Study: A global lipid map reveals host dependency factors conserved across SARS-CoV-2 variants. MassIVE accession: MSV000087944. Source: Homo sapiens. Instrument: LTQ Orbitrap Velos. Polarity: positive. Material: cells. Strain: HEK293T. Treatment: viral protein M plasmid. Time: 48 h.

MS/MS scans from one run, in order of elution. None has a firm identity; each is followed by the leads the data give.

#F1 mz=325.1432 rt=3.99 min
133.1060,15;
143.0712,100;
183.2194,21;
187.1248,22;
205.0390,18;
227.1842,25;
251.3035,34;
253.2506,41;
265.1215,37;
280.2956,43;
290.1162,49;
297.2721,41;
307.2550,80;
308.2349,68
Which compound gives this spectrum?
Losses from the precursor: C2H4O2 to 265.1215. Fragments with one fitting formula: 143.0712 C7H11O3+.

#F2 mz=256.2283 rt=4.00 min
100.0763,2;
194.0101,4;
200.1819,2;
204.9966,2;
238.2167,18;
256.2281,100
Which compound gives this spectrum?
Losses from the precursor: H2O to 238.2167. Fragment formulas: 238.2167 C15H28NO+, 100.0763 C5H10NO+. Best ion formula, uncertain: C15H30NO2+.

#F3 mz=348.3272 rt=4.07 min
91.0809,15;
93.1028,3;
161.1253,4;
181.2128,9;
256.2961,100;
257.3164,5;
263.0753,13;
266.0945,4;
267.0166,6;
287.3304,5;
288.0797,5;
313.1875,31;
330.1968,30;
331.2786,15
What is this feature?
Best ion formula, uncertain: C23H42NO+. A better scan would help confirm this. Much of the strong signal is not assigned to this ion.

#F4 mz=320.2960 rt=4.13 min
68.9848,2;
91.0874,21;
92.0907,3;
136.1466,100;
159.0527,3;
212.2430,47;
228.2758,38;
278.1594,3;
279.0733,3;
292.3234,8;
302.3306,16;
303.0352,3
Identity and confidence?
Best ion formula, uncertain: C21H38NO+. A better scan would help confirm this. Much of the strong signal is not assigned to this ion.

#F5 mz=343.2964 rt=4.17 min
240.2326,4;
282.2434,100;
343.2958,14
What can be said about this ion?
Best ion formula, uncertain: C19H39N2O3+.

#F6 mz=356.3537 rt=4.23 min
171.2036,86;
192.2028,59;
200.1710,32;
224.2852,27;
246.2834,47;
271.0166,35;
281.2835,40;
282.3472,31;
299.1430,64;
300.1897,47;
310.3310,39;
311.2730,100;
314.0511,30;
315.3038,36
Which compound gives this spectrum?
Best ion formula, uncertain: C22H46NO2+. Much of the strong signal is not assigned to this ion.

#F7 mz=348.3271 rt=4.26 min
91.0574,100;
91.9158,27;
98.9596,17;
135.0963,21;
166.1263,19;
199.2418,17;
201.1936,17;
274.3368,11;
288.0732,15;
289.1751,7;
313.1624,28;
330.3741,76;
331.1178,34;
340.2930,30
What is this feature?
The ion is C23H42NO+. A better scan would help confirm this. Much of the strong signal is not assigned to this ion.

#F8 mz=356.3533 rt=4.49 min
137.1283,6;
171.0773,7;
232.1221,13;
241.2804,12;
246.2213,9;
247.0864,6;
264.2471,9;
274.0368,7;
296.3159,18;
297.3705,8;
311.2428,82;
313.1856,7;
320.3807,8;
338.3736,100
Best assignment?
Best ion formula, uncertain: C22H46NO2+. Much of the strong signal is not assigned to this ion.
